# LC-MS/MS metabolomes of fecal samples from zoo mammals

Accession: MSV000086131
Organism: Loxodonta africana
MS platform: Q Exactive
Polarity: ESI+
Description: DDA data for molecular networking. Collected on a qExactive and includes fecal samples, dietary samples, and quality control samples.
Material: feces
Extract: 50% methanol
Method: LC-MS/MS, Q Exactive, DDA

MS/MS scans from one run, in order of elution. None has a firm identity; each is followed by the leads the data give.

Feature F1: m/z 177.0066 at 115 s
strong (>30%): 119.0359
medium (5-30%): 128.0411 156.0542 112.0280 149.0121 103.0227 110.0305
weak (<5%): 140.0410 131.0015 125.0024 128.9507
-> Likely metal adduct ion. A better scan would help confirm this.

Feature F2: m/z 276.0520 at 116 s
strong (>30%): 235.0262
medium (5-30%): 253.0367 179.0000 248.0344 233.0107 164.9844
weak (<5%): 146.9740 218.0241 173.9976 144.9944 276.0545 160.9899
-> Likely metal adduct ion.

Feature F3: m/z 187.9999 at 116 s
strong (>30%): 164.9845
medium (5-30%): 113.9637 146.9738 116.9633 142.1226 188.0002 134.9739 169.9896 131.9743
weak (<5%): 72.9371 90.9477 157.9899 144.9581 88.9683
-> Likely inorganic or metal-containing ion.

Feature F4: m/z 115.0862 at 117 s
strong (>30%): 115.0865 [C5H11N2O+ (precursor)]
medium (5-30%): 58.0654 [C3H8N+] 87.0917 [C4H11N2+]
weak (<5%): 56.0498 [C3H6N+]
-> Tentatively 1,3-Dimethyl-2-imidazolidinone, CN1CCN(C)C1=O (C5H10N2O, [M+H]+).
Possible structures for C5H10N2O [M+H]+ (probability): 1,3-Dimethyl-2-imidazolidinone, CN1CCN(C)C1=O: 0.68; 1-methylpiperazin-2-one, CN1CCNCC1=O: 0.07; not listed: 0.25

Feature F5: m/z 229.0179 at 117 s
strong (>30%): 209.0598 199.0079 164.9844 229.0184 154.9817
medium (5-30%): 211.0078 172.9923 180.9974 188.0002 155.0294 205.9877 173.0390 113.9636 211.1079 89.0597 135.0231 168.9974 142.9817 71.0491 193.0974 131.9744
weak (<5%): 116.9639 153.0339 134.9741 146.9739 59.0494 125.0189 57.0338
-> Precursor loses H2O to 211.0078, CH2O to 199.0079. Low-mass fragments fit 71.0491 C4H7O+. Formula: undetermined. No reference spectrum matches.

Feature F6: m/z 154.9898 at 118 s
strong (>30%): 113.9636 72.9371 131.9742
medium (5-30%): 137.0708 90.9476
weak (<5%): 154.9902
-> Likely inorganic or metal-containing ion.

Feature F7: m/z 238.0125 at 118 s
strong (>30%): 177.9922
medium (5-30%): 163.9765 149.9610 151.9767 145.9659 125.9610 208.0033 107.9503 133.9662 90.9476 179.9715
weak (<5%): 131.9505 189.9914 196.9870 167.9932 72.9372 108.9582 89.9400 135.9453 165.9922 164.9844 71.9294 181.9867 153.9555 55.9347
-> Likely inorganic or metal-containing ion.

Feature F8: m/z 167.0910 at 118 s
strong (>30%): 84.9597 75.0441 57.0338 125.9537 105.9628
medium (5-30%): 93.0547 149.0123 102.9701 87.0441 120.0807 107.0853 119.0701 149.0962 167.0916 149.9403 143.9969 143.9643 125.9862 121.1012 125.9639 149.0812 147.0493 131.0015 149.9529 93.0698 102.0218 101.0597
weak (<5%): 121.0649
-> Low-mass fragments fit 149.0812 C6H13O4+, 119.0701 C5H11O3+, 101.0597 C5H9O2+, 93.0547 C3H9O3+, 75.0441 C3H7O2+. Formula: undetermined. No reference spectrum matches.

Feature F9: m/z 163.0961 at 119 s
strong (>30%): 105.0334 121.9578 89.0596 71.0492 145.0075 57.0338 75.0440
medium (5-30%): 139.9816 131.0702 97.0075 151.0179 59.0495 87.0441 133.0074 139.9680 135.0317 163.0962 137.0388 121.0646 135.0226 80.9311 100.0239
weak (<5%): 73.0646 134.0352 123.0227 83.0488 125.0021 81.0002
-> Best ion formula, uncertain: C7H15O4+.

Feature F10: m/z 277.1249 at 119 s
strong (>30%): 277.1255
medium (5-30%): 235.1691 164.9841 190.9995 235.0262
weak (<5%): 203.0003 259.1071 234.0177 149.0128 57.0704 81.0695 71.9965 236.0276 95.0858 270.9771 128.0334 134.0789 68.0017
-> Best ion formula, uncertain: C10H22NaO7+. Another ion of the same compound would help confirm this.

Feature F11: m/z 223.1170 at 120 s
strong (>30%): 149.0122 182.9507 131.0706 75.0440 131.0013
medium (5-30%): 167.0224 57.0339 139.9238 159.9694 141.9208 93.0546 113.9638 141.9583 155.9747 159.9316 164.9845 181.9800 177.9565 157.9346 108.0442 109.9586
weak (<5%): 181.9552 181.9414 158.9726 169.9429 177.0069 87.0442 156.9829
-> Best ion formula, uncertain: C9H19O6+. The call may need more than this one scan. Much of the strong signal is not assigned to this ion.

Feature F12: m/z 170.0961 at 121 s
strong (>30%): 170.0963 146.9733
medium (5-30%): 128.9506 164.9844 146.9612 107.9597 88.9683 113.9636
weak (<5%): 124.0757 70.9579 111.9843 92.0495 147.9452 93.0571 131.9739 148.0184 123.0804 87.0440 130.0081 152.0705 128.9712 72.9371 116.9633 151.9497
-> Best ion formula, uncertain: C12H12N+.

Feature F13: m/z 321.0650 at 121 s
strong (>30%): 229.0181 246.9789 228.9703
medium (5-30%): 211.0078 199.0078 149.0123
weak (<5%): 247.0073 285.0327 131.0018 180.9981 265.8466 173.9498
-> Likely iron adduct ion: FeC15H18N2ONa+. A better scan would help confirm this.

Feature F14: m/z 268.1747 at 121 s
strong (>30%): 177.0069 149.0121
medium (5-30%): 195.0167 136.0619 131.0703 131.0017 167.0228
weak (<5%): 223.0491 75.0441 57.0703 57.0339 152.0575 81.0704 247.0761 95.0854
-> Formula: undetermined. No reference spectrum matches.

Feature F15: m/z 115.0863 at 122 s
strong (>30%): 115.0866 [C5H11N2O+ (precursor)]
medium (5-30%): 58.0654 [C3H8N+] 87.0917 [C4H11N2+]
weak (<5%): 56.0498 [C3H6N+]
-> Tentatively 1,3-Dimethyl-2-imidazolidinone, CN1CCN(C)C1=O (C5H10N2O, [M+H]+).
Possible structures for C5H10N2O [M+H]+ (probability): 1,3-Dimethyl-2-imidazolidinone, CN1CCN(C)C1=O: 0.68; 1-methylpiperazin-2-one, CN1CCNCC1=O: 0.07; not listed: 0.25

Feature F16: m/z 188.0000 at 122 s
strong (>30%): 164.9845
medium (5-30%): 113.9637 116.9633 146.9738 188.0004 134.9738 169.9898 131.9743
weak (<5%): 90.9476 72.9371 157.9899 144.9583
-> Likely inorganic or metal-containing ion.

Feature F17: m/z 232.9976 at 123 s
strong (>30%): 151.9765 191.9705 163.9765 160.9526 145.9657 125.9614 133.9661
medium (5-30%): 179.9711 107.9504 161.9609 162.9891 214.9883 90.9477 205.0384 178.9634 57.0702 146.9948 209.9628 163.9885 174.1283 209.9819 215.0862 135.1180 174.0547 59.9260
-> Likely inorganic or metal-containing ion.

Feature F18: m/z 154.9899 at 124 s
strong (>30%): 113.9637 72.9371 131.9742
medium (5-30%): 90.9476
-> Likely inorganic or metal-containing ion.

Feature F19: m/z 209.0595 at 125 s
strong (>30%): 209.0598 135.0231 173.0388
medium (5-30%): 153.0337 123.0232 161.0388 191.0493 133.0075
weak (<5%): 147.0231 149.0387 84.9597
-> Precursor loses H2O to 191.0493, 2 H2O to 173.0388. Formula: undetermined. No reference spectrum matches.
